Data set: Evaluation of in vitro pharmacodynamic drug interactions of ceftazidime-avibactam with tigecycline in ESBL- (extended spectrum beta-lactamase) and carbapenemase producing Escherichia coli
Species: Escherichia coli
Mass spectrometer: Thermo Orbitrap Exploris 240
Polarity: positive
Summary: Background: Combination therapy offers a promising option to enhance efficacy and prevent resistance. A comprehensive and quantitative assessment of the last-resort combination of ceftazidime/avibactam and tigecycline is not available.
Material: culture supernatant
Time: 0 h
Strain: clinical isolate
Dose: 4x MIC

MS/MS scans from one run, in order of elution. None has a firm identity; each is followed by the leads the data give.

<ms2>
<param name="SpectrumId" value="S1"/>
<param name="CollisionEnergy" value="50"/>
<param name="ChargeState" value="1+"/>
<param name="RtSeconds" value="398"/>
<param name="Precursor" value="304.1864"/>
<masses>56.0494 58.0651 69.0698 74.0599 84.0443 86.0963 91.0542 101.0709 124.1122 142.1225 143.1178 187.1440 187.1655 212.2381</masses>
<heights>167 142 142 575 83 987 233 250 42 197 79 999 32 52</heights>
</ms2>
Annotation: Tentatively Thr-Ile-Ala, CCC(C)C(NC(=O)C(N)C(C)O)C(=O)NC(C)C(=O)O or a related isomer (C13H25N3O5, [M+H]+). Confidence 0.61.
Fragment ions: m/z 187.1440 C9H19N2O2+; m/z 143.1178 C7H15N2O+; m/z 142.1225 C8H16NO+; m/z 124.1122 C8H14N+; m/z 101.0709 C4H9N2O+; m/z 91.0542 C7H7+; m/z 86.0963 C5H12N+; m/z 84.0443 C4H6NO+; m/z 74.0599 C3H8NO+; m/z 69.0698 C5H9+; m/z 58.0651 C3H8N+; m/z 56.0494 C3H6N+
Structure candidates for C13H25N3O5 [M+H]+, most likely first: 61% Thr-Ile-Ala, CCC(C)C(NC(=O)C(N)C(C)O)C(=O)NC(C)C(=O)O; 4% Thr-Leu-Ala, CC(C)CC(NC(=O)C(N)C(C)O)C(=O)NC(C)C(=O)O; 3% Thr-Ala-Ile, CCC(C)C(NC(=O)C(C)NC(=O)C(N)C(C)O)C(=O)O; 32% other

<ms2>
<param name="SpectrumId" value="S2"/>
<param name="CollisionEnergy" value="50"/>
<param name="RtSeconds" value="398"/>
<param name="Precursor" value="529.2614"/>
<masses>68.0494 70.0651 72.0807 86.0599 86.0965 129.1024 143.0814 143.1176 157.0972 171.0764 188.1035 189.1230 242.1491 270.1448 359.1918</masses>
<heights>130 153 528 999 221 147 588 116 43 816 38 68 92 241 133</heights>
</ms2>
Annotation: C22H37N6O9+; most likely C22H36N6O9 as [M+H]+. No structure assigned. Confidence 0.77. The spectrum may be mixed.
Fragment ions: m/z 359.1918 C15H27N4O6+; m/z 270.1448 C12H20N3O4+; m/z 242.1491 C11H20N3O3+; m/z 189.1230 C8H17N2O3+; m/z 171.0764 C7H11N2O3+; m/z 157.0972 C7H13N2O2+; m/z 143.1176 C7H15N2O+; m/z 143.0814 C6H11N2O2+; m/z 129.1024 C6H13N2O+; m/z 86.0965 C5H12N+; m/z 86.0599 C4H8NO+; m/z 72.0807 C4H10N+; m/z 70.0651 C4H8N+; m/z 68.0494 C4H6N+

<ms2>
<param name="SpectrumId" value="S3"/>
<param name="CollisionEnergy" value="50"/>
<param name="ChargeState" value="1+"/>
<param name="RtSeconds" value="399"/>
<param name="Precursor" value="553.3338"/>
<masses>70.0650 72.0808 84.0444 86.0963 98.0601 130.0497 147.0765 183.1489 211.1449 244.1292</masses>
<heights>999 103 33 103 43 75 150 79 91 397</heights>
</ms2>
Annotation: The ion is C26H45N6O7+. Confidence 0.99.
Fragment ions: m/z 244.1292 C10H18N3O4+; m/z 183.1489 C10H19N2O+; m/z 147.0765 C5H11N2O3+; m/z 130.0497 C5H8NO3+; m/z 98.0601 C5H8NO+; m/z 86.0963 C5H12N+; m/z 72.0808 C4H10N+; m/z 70.0650 C4H8N+

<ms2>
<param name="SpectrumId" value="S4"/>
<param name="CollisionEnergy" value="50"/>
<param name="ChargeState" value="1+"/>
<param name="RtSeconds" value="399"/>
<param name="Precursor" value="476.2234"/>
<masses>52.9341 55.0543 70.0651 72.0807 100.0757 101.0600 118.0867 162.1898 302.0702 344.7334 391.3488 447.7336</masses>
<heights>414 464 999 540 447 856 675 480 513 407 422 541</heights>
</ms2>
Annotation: C20H35N4O7S+; most likely C20H34N4O7S as [M+H]+. No structure assigned. What was isolated is the M+1 isotope of that ion. Confidence 0.77.

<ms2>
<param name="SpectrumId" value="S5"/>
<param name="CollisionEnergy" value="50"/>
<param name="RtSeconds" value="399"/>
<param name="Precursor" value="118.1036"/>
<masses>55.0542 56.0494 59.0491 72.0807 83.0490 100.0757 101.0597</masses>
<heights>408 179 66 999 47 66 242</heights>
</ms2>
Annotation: Not annotated. The spectrum may be mixed.

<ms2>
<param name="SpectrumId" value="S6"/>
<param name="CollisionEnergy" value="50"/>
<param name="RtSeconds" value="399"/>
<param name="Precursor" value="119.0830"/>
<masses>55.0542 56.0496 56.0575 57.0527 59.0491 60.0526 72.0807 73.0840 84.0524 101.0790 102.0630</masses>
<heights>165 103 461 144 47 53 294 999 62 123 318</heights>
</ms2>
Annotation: Low-mass fragments fit 72.0807 C4H10N+, 56.0496 C3H6N+, 55.0542 C4H7+. The spectrum may be mixed.

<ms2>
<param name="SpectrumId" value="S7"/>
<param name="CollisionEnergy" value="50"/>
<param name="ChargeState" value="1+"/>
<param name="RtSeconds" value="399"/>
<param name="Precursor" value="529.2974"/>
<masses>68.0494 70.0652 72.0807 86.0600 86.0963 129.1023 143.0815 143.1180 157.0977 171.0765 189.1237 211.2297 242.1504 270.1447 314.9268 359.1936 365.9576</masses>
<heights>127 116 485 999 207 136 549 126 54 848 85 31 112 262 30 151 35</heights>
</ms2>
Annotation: C23H41N6O8+; most likely C23H40N6O8 as [M+H]+. No structure assigned. Class: Carboxylic acids and derivatives. Confidence 0.88.
Fragment ions: m/z 359.1936 C17H29NO7+•; m/z 270.1447 C12H20N3O4+; m/z 242.1504 C11H20N3O3+; m/z 189.1237 C8H17N2O3+; m/z 171.0765 C7H11N2O3+; m/z 157.0977 C7H13N2O2+; m/z 143.1180 C7H15N2O+; m/z 143.0815 C6H11N2O2+; m/z 129.1023 C6H13N2O+; m/z 86.0963 C5H12N+; m/z 86.0600 C4H8NO+; m/z 72.0807 C4H10N+; m/z 70.0652 C4H8N+; m/z 68.0494 C4H6N+

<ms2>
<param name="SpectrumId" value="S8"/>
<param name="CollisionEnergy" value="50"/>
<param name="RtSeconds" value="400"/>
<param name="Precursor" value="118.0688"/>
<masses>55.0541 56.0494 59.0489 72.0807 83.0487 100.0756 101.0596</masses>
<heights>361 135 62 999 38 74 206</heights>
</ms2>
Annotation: Tentative composition C5H12NS+. Confidence 0.61. The spectrum may be mixed.
Fragment ions: m/z 72.0807 C4H10N+ (loss of CH2S); m/z 56.0494 C3H6N+ (loss of C2H6S); m/z 55.0541 C4H7+ (loss of CH5NS)

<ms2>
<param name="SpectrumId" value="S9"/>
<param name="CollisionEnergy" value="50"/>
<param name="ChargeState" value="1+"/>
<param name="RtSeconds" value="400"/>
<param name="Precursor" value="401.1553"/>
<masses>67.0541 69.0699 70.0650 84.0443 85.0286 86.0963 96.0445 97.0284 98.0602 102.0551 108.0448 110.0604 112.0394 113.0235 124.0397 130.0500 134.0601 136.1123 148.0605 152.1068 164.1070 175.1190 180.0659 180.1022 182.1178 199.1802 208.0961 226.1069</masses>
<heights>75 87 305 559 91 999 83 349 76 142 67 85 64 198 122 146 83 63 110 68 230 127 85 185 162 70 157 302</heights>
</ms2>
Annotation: Tentative composition C17H25N2O9+. Confidence 0.59.
Fragment ions: m/z 226.1069 C11H16NO4+; m/z 208.0961 C11H14NO3+; m/z 182.1178 C10H16NO2+; m/z 180.1022 C10H14NO2+; m/z 180.0659 C9H10NO3+; m/z 164.1070 C10H14NO+; m/z 152.1068 C9H14NO+; m/z 148.0605 C5H10NO4+; m/z 136.1123 C9H14N+; m/z 134.0601 C8H8NO+; m/z 130.0500 C5H8NO3+; m/z 124.0397 C6H6NO2+; m/z 113.0235 C5H5O3+; m/z 112.0394 C5H6NO2+; m/z 110.0604 C6H8NO+; m/z 108.0448 C6H6NO+; m/z 102.0551 C4H8NO2+; m/z 98.0602 C5H8NO+; m/z 97.0284 C5H5O2+; m/z 96.0445 C5H6NO+; m/z 86.0963 C5H12N+; m/z 85.0286 C4H5O2+; m/z 84.0443 C4H6NO+; m/z 70.0650 C4H8N+; m/z 69.0699 C5H9+; m/z 67.0541 C5H7+

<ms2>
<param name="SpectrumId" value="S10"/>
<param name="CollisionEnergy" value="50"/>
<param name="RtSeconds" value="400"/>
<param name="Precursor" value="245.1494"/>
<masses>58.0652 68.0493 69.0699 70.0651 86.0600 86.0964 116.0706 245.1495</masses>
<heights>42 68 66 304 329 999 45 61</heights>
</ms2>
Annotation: C11H21N2O4+; most likely C11H20N2O4 as [M+H]+. No structure assigned. Class: Carboxylic acids and derivatives. Confidence 0.86. The spectrum may be mixed.
Fragment ions: m/z 245.1495 C11H21N2O4+ (precursor); m/z 116.0706 C5H10NO2+; m/z 86.0964 C5H12N+; m/z 86.0600 C4H8NO+; m/z 70.0651 C4H8N+; m/z 69.0699 C5H9+; m/z 68.0493 C4H6N+; m/z 58.0652 C3H8N+

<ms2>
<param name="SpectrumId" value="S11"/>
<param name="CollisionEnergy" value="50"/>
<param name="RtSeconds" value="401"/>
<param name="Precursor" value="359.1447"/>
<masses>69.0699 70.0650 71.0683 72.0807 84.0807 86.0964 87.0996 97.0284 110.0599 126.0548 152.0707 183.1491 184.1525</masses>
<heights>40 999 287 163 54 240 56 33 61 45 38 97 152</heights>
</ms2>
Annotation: Tentative composition C15H23N2O8+. Confidence 0.52. The spectrum may be mixed.
Fragment ions: m/z 183.1491 C10H19N2O+; m/z 126.0548 C6H8NO2+; m/z 110.0599 C6H8NO+; m/z 86.0964 C5H12N+; m/z 84.0807 C5H10N+; m/z 72.0807 C4H10N+; m/z 70.0650 C4H8N+; m/z 69.0699 C5H9+

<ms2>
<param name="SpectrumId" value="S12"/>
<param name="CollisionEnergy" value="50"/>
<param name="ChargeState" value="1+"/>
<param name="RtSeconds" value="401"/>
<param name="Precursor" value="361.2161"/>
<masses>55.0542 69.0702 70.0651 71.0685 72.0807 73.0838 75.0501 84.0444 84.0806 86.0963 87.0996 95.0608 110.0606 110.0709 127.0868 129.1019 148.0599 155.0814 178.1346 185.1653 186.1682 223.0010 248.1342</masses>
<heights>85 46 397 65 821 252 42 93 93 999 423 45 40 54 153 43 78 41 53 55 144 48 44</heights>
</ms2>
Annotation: C16H30N3O6+; most likely C16H29N3O6 as [M+H]+. No structure assigned. What was isolated is the M+1 isotope of that ion. Confidence 0.89.

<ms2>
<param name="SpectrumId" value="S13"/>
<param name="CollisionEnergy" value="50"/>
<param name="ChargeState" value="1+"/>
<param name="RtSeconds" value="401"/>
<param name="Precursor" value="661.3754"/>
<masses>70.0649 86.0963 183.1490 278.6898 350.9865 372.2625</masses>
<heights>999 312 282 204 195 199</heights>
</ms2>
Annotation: Low-mass fragments fit 86.0963 C5H12N+, 70.0649 C4H8N+.

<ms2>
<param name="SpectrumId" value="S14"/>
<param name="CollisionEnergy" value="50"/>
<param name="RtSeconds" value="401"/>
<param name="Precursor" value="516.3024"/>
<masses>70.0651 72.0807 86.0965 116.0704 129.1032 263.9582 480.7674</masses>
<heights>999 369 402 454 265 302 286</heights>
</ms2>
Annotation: Tentative composition C23H42N5O8+. This ion alone may not settle the call. Confidence 0.76.
Fragment ions: m/z 116.0704 C5H10NO2+; m/z 86.0965 C5H12N+; m/z 72.0807 C4H10N+; m/z 70.0651 C4H8N+

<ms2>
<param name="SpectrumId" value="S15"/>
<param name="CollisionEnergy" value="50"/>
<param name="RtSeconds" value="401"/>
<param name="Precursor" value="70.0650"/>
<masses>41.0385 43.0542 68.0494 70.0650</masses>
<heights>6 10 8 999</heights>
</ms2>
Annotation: The ion is C4H8N+. Confidence 0.99.
Fragment ions: m/z 70.0650 C4H8N+ (precursor); m/z 43.0542 C3H7+ (loss of HCN); m/z 41.0385 C3H5+ (loss of CH3N)
